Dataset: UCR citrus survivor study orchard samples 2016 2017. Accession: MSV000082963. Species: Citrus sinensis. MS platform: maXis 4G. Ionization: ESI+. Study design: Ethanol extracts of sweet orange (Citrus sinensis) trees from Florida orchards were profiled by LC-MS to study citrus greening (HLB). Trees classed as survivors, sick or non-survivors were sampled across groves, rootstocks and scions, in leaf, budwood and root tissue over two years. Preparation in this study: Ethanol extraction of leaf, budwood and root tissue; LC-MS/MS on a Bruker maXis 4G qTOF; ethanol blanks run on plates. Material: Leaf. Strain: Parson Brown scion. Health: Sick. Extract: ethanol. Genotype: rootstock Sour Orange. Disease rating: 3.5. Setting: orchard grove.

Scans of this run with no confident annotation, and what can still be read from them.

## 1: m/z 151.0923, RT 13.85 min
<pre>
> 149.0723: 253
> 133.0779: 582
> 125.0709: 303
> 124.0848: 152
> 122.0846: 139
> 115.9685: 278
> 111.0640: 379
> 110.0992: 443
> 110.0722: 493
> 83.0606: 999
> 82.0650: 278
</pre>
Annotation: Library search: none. No confident formula.

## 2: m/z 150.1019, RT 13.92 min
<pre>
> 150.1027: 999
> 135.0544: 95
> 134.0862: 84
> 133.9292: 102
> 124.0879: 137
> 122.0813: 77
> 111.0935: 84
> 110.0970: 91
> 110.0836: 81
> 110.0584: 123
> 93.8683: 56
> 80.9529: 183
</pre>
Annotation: Tentative composition C8H12N3+. This scan alone may not settle the call.

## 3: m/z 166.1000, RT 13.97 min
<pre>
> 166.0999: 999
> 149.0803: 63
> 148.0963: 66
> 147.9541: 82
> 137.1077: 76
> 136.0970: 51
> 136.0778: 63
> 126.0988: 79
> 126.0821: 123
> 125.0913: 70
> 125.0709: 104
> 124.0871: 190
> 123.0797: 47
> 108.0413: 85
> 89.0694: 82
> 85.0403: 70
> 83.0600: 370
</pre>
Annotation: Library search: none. No confident formula. By mass alone: 89.0694 C3H9N2O+, 85.0403 C3H5N2O+.

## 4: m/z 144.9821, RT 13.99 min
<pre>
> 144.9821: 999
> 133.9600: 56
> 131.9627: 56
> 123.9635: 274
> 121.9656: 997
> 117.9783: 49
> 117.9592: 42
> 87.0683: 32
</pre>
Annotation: Likely inorganic or metal-containing ion.

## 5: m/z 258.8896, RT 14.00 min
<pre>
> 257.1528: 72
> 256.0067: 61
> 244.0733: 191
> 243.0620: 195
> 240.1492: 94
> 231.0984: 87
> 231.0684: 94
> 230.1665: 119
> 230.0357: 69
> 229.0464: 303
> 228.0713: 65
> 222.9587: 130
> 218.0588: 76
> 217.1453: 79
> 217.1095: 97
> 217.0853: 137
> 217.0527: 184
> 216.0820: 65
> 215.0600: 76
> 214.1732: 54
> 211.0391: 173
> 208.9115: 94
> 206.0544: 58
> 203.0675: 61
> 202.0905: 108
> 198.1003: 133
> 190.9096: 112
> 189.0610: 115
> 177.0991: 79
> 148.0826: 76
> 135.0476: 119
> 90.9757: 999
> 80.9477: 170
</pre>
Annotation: Probably not a sample metabolite as such: salt cluster ion, CH5O4Cl2Na3K+. This scan alone may not settle the call.

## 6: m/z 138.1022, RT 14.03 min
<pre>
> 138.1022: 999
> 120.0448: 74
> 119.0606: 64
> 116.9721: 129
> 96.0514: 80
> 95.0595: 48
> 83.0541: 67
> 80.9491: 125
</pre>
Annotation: Tentative composition C7H12N3+.

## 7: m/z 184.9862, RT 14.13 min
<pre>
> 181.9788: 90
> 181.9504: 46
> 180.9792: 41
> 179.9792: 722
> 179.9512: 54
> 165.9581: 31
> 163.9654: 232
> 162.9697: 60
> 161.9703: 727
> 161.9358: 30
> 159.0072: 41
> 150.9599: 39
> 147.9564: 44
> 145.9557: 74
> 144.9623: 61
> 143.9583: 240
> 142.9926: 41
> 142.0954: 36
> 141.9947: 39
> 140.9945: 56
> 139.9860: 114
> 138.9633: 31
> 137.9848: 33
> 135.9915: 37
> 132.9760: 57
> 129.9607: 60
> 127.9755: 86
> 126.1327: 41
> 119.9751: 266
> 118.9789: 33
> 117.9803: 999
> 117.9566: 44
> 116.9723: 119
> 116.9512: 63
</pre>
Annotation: Likely inorganic or metal-containing ion.

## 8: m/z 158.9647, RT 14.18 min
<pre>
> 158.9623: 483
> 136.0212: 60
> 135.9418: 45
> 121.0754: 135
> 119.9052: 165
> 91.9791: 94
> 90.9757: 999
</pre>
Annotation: Probably not a sample metabolite as such: salt cluster ion, C2H2O4Na3+. This scan alone may not settle the call.

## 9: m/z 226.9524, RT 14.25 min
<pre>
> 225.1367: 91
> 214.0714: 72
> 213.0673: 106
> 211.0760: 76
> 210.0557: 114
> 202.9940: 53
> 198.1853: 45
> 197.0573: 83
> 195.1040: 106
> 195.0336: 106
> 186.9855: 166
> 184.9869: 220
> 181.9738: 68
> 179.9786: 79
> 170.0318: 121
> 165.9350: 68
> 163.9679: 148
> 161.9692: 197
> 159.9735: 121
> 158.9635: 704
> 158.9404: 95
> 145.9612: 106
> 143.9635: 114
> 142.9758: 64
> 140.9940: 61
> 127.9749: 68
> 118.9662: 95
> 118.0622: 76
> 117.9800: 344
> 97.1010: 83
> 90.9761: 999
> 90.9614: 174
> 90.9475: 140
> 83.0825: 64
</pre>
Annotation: Likely inorganic or metal-containing ion. This scan alone may not settle the call.

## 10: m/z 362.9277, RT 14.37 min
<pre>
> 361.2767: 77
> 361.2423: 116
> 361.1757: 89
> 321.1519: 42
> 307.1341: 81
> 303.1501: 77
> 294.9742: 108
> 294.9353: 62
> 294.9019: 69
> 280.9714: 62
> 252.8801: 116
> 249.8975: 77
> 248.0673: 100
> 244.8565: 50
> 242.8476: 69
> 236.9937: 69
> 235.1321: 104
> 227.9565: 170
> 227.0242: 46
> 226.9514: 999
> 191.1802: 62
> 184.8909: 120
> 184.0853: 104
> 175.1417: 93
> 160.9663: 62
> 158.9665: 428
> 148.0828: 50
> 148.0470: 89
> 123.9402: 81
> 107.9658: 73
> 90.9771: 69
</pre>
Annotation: Likely inorganic or metal-containing ion. This scan alone may not settle the call.

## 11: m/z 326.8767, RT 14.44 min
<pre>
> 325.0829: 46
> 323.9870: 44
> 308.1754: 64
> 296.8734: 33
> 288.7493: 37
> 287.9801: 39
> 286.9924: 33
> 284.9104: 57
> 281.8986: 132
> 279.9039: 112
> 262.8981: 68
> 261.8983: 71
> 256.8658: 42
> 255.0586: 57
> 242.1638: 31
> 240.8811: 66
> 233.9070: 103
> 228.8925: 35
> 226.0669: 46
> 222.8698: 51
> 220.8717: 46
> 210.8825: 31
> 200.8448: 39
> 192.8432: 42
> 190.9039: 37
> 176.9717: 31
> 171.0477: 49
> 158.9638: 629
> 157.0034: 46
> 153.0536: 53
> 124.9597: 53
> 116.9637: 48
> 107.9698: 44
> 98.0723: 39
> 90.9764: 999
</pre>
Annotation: Likely inorganic or metal-containing ion. This scan alone may not settle the call.

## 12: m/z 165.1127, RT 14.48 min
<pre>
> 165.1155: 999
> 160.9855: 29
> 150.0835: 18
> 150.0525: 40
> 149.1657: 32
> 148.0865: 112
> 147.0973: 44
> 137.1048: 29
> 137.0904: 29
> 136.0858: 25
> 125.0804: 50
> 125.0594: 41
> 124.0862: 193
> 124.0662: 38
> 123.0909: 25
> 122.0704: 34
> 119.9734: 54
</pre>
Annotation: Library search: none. Tentative formulas, best first: C8H13N4+ (38% of fragment height). Under C8H13N4+: main product ions: 148.0865 C8H10N3+, 136.0858 C7H10N3+, 124.0862 C6H10N3+, 123.0909 C7H11N2+, 122.0704 C6H8N3+. Neutral losses: NH3 to 148.0865.

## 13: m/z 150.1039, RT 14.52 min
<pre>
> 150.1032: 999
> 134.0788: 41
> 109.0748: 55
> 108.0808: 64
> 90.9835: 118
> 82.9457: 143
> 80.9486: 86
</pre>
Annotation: Tentative composition C8H12N3+. This scan alone may not settle the call.

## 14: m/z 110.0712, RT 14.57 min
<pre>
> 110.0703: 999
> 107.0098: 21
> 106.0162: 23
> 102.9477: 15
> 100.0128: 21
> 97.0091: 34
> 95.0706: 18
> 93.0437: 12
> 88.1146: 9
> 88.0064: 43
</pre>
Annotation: Ion C5H8N3+, likely [M+H]+ of C5H7N3; structure open.

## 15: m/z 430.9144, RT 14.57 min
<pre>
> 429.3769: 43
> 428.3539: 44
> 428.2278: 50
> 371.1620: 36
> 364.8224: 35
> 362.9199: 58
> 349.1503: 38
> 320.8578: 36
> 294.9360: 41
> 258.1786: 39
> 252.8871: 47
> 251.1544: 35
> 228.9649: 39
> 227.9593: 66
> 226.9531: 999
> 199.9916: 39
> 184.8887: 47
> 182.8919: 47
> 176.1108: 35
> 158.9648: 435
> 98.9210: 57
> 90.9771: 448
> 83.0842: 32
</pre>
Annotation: Likely inorganic or metal-containing ion.
